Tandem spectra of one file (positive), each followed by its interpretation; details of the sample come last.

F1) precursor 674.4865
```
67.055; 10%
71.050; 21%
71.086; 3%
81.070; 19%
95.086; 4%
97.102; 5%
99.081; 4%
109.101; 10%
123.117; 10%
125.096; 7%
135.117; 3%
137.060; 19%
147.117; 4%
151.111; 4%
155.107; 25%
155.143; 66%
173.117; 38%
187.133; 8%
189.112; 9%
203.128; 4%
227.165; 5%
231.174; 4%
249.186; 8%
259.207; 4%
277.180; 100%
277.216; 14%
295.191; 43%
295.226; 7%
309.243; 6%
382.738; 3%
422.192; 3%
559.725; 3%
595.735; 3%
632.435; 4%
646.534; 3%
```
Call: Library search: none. Tentative formulas, best first: C36H68NO10+, score 0.19. Low-mass fragments fit 173.117 C9H17O3+, 155.143 C10H19O+, 155.107 C9H15O2+, 137.060 C8H9O2+, 125.096 C8H13O+, 123.117 C9H15+, 109.101 C8H13+, 81.070 C6H9+, 71.050 C4H7O+, 67.055 C5H7+. Elutes at 10.5 min.

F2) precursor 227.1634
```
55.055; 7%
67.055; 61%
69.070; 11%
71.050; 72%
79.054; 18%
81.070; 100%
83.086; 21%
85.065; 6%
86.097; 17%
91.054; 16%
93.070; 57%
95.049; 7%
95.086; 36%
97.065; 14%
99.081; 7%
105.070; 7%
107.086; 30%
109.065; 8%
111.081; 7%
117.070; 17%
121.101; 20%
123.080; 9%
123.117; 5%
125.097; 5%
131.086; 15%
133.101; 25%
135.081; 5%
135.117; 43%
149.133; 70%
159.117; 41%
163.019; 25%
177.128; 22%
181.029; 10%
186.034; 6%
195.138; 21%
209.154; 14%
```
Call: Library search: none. No formula scored well. Neutral losses: H2O to 209.154, CH4O to 195.138. Low-mass fragments fit 149.133 C11H17+, 135.117 C10H15+, 123.080 C8H11O+, 121.101 C9H13+, 111.081 C7H11O+, 109.065 C7H9O+, 107.086 C8H11+, 99.081 C6H11O+, 97.065 C6H9O+, 95.086 C7H11+, 95.049 C6H7O+, 93.070 C7H9+, 85.065 C5H9O+, 83.086 C6H11+, 81.070 C6H9+, 79.054 C6H7+, 71.050 C4H7O+, 69.070 C5H9+, 67.055 C5H7+, 55.055 C4H7+. Elutes at 10.5 min.

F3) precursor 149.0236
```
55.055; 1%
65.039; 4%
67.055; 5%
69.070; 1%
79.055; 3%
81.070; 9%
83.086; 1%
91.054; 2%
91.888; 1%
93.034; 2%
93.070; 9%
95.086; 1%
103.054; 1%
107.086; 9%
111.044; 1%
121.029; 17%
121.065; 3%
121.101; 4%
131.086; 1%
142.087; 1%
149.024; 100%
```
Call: The ion is C8H5O3+. Elutes at 10.6 min.

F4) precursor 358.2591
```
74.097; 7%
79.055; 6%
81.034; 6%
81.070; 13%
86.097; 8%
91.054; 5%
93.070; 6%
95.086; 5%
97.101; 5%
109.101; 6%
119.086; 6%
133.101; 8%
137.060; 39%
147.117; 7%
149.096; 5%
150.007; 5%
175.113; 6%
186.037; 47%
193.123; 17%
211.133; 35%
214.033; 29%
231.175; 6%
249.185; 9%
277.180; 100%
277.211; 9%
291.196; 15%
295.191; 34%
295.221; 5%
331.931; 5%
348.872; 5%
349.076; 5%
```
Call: Ion C19H36NO5+, likely [M+NH4]+ of C19H32O5; structure open. Elutes at 10.6 min.
Peak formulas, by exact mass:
- 295.191 C17H27O4+ (C2H9NO lost)
- 291.196 C18H27O3+ (CH9NO2 lost)
- 277.180 C17H25O3+ (C2H11NO2 lost)
- 249.185 C16H25O2+ (C3H11NO3 lost)
- 231.175 C16H23O+ (C3H13NO4 lost)
- 211.133 C12H19O3+ (C7H17NO2 lost)
- 193.123 C12H17O2+ (C7H19NO3 lost)
- 175.113 C12H15O+ (C7H21NO4 lost)
- 149.096 C10H13O+
- 147.117 C11H15+
- 137.060 C8H9O2+
- 133.101 C10H13+
- 119.086 C9H11+
- 109.101 C8H13+
- 97.101 C7H13+
- 95.086 C7H11+
- 93.070 C7H9+
- 91.054 C7H7+
- 81.070 C6H9+
- 81.034 C5H5O+
- 79.055 C6H7+

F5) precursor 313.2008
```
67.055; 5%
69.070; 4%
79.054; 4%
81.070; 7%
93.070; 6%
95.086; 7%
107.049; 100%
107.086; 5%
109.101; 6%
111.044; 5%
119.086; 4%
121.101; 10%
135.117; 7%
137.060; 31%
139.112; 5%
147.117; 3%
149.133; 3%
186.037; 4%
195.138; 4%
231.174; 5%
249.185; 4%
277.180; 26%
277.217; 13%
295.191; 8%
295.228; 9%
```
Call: Ion C17H29O5+, likely [M+H]+ of C17H28O5; structure open. This scan alone may not settle the call. Elutes at 10.6 min.
Peak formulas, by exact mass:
- 295.191 C17H27O4+ (H2O lost)
- 277.180 C17H25O3+ (2 H2O lost)
- 231.174 C16H23O+ (CH6O4 lost)
- 139.112 C9H15O+ (C8H14O4 lost)
- 137.060 C8H9O2+ (C9H20O3 lost)
- 135.117 C10H15+ (C7H14O5 lost)
- 121.101 C9H13+ (C8H16O5 lost)
- 111.044 C6H7O2+
- 109.101 C8H13+
- 107.086 C8H11+
- 107.049 C7H7O+
- 95.086 C7H11+
- 93.070 C7H9+
- 81.070 C6H9+
- 79.054 C6H7+
- 67.055 C5H7+

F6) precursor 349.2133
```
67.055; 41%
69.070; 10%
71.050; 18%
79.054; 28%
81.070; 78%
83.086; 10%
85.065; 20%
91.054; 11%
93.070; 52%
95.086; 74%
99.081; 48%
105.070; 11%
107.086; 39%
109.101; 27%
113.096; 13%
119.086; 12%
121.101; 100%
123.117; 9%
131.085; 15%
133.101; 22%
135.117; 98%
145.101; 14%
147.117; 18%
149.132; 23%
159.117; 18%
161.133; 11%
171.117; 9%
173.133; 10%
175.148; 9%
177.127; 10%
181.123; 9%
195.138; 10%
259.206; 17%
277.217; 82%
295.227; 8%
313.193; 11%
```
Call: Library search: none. Tentative formulas, best first: C22H30NaO2+, score 0.11. Low-mass fragments fit 173.133 C13H17+, 171.117 C13H15+, 161.133 C12H17+, 159.117 C12H15+, 149.132 C11H17+, 147.117 C11H15+, 145.101 C11H13+, 135.117 C10H15+, 133.101 C10H13+, 131.085 C10H11+, 123.117 C9H15+, 121.101 C9H13+, 119.086 C9H11+, 113.096 C7H13O+, 109.101 C8H13+, 107.086 C8H11+, 105.070 C8H9+, 99.081 C6H11O+, 95.086 C7H11+, 93.070 C7H9+, 91.054 C7H7+, 85.065 C5H9O+, 83.086 C6H11+, 81.070 C6H9+, 79.054 C6H7+, 71.050 C4H7O+, 69.070 C5H9+, 67.055 C5H7+. Elutes at 10.6 min.

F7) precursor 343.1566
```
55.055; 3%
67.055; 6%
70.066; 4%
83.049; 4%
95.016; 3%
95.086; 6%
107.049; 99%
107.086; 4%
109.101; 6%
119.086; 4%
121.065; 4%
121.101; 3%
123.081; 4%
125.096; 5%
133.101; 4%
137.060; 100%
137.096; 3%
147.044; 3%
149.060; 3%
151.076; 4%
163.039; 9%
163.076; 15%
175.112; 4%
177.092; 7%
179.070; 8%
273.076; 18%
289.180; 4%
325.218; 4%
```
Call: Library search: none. No formula scored well. Low-mass fragments fit 109.101 C8H13+, 107.049 C7H7O+, 95.086 C7H11+, 67.055 C5H7+. Elutes at 10.7 min.

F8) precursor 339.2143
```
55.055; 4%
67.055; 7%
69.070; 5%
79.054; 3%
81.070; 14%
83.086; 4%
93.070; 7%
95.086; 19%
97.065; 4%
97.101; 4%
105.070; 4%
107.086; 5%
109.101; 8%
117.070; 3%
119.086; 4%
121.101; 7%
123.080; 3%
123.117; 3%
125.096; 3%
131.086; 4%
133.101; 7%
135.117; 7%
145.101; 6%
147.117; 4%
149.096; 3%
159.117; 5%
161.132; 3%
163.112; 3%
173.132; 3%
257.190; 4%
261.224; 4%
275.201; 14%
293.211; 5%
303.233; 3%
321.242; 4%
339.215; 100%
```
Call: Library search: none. No formula scored well. Low-mass fragments fit 173.132 C13H17+, 161.132 C12H17+, 159.117 C12H15+, 147.117 C11H15+, 145.101 C11H13+, 135.117 C10H15+, 133.101 C10H13+, 131.086 C10H11+, 125.096 C8H13O+, 123.117 C9H15+, 123.080 C8H11O+, 121.101 C9H13+, 119.086 C9H11+, 117.070 C9H9+, 109.101 C8H13+, 107.086 C8H11+, 105.070 C8H9+, 97.101 C7H13+, 97.065 C6H9O+, 95.086 C7H11+, 93.070 C7H9+, 83.086 C6H11+, 81.070 C6H9+, 79.054 C6H7+, 69.070 C5H9+, 67.055 C5H7+, 55.055 C4H7+. Elutes at 10.8 min.

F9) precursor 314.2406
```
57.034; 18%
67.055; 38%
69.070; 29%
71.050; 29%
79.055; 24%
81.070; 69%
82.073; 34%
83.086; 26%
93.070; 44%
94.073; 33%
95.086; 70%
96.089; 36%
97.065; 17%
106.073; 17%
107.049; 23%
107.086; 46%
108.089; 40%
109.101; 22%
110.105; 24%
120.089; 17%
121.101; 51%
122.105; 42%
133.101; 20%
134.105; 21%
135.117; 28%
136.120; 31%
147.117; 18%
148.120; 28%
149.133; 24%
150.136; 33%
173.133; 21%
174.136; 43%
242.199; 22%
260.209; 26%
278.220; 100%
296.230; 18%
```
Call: The ion is C18H33O4+. What was isolated is the M+1 isotope of that ion. Elutes at 10.8 min.

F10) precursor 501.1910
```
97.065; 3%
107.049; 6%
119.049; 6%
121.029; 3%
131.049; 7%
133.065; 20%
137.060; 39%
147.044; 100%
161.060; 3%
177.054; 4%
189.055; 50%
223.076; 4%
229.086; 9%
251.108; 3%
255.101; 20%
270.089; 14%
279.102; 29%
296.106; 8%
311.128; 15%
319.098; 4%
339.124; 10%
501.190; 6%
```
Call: Ion formula probably C30H29O7+. Elutes at 10.8 min.
Peak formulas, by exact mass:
- 501.190 C30H29O7+ precursor
- 339.124 C20H19O5+ (C10H10O2 lost)
- 311.128 C19H19O4+ (C11H10O3 lost)
- 279.102 C18H15O3+
- 270.089 C16H14O4+•
- 255.101 C16H15O3+
- 229.086 C14H13O3+
- 189.055 C11H9O3+
- 147.044 C9H7O2+
- 137.060 C8H9O2+
- 133.065 C9H9O+
- 131.049 C9H7O+
- 119.049 C8H7O+
- 107.049 C7H7O+

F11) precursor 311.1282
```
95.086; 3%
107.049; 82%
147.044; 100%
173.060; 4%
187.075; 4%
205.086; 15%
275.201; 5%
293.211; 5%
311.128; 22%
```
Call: Ion C19H19O4+, likely [M+H]+ of C19H18O4; structure open. Elutes at 10.9 min.
Peak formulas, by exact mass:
- 311.128 C19H19O4+ precursor
- 205.086 C12H13O3+ (C7H6O lost)
- 147.044 C9H7O2+ (C10H12O2 lost)
- 107.049 C7H7O+
Structure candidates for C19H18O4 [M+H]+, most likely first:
- 5-hydroxy-1,7-bis(4-hydroxyphenyl)hepta-4,6-dien-3-one, O=C(C=C(O)C=Cc1ccc(O)cc1)CCc1ccc(O)cc1 (0.42)
- none of these (0.58)

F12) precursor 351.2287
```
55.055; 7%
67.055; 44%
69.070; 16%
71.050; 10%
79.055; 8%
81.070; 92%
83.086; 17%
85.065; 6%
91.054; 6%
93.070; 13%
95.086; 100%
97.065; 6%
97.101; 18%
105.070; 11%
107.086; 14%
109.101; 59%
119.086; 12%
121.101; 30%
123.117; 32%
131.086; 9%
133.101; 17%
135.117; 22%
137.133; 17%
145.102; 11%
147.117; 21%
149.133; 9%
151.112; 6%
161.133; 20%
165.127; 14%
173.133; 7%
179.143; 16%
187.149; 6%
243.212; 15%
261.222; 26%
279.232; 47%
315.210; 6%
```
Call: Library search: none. No formula scored well. Low-mass fragments fit 173.133 C13H17+, 165.127 C11H17O+, 161.133 C12H17+, 151.112 C10H15O+, 149.133 C11H17+, 147.117 C11H15+, 145.102 C11H13+, 137.133 C10H17+, 135.117 C10H15+, 133.101 C10H13+, 131.086 C10H11+, 123.117 C9H15+, 121.101 C9H13+, 119.086 C9H11+, 109.101 C8H13+, 107.086 C8H11+, 105.070 C8H9+, 97.101 C7H13+, 97.065 C6H9O+, 95.086 C7H11+, 93.070 C7H9+, 91.054 C7H7+, 85.065 C5H9O+, 83.086 C6H11+, 81.070 C6H9+, 79.055 C6H7+, 71.050 C4H7O+, 69.070 C5H9+, 67.055 C5H7+, 55.055 C4H7+. Elutes at 10.9 min.

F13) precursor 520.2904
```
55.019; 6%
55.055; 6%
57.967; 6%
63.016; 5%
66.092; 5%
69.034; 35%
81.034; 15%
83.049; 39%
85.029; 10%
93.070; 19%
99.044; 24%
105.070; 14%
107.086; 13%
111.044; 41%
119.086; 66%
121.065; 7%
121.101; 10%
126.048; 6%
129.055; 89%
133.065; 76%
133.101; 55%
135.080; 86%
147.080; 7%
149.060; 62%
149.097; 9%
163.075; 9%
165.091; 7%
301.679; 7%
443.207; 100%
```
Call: Ion C28H42NO8+, likely [M+NH4]+ of C28H38O8; structure open. Elutes at 10.9 min.
Peak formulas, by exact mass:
- 443.207 C25H31O7+ (C3H11NO lost)
- 165.091 C10H13O2+
- 149.097 C10H13O+
- 149.060 C9H9O2+
- 147.080 C10H11O+
- 135.080 C9H11O+
- 133.101 C10H13+
- 133.065 C9H9O+
- 129.055 C6H9O3+
- 121.101 C9H13+
- 121.065 C8H9O+
- 119.086 C9H11+
- 111.044 C6H7O2+
- 107.086 C8H11+
- 105.070 C8H9+
- 99.044 C5H7O2+
- 93.070 C7H9+
- 85.029 C4H5O2+
- 83.049 C5H7O+
- 81.034 C5H5O+
- 69.034 C4H5O+
- 55.055 C4H7+
- 55.019 C3H3O+

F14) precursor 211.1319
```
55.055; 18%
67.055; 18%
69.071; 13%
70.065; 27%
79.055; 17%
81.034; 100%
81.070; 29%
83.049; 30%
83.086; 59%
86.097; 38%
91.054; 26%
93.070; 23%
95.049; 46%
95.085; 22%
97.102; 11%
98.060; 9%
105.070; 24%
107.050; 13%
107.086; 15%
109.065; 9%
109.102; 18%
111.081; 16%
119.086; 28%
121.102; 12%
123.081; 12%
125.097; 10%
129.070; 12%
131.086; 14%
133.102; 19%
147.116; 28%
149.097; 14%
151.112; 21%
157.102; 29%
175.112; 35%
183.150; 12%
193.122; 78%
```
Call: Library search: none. No formula scored well. Neutral losses: H2O to 193.122, 2 H2O to 175.112, C2H4O2 to 151.112, CH2O2 + H2O to 147.116. Low-mass fragments fit 151.112 C10H15O+, 149.097 C10H13O+, 147.116 C11H15+, 133.102 C10H13+, 125.097 C8H13O+, 123.081 C8H11O+, 121.102 C9H13+, 119.086 C9H11+, 111.081 C7H11O+, 109.102 C8H13+, 109.065 C7H9O+, 107.086 C8H11+, 107.050 C7H7O+, 105.070 C8H9+, 97.102 C7H13+, 95.085 C7H11+, 95.049 C6H7O+, 93.070 C7H9+, 91.054 C7H7+, 86.097 C5H12N+, 83.086 C6H11+, 83.049 C5H7O+, 81.070 C6H9+, 81.034 C5H5O+, 79.055 C6H7+, 69.071 C5H9+, 67.055 C5H7+. Elutes at 10.9 min.

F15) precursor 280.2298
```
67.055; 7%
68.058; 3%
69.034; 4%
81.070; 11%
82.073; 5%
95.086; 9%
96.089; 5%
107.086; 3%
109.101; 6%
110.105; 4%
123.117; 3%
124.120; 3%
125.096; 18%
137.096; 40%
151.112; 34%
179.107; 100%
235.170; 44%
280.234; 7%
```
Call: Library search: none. No formula scored well. Low-mass fragments fit 67.055 C5H7+. Elutes at 10.9 min.

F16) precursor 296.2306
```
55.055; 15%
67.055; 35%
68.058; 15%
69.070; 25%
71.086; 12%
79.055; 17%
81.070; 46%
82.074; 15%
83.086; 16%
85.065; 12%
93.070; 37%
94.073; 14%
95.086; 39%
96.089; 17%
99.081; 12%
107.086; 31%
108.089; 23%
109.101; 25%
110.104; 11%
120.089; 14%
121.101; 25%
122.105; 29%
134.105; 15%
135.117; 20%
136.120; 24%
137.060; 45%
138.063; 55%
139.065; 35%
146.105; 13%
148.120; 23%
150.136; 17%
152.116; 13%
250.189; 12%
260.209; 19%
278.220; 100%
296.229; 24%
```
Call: The ion is C18H31O3+. What was isolated is the M+1 isotope of that ion. Elutes at 10.9 min.

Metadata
Source given for the study: 818|Bacteroides thetaiotaomicron
Mass spectrometer: Q Exactive
Preparation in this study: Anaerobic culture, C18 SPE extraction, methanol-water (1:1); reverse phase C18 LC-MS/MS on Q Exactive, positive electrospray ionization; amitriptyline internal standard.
This injection: method: C18 reverse phase, positive mode, Q Exactive; treatment: Pickles extract; extract: C18 SPE, methanol-water (1:1); medium: PSB; time: 72 h
Study: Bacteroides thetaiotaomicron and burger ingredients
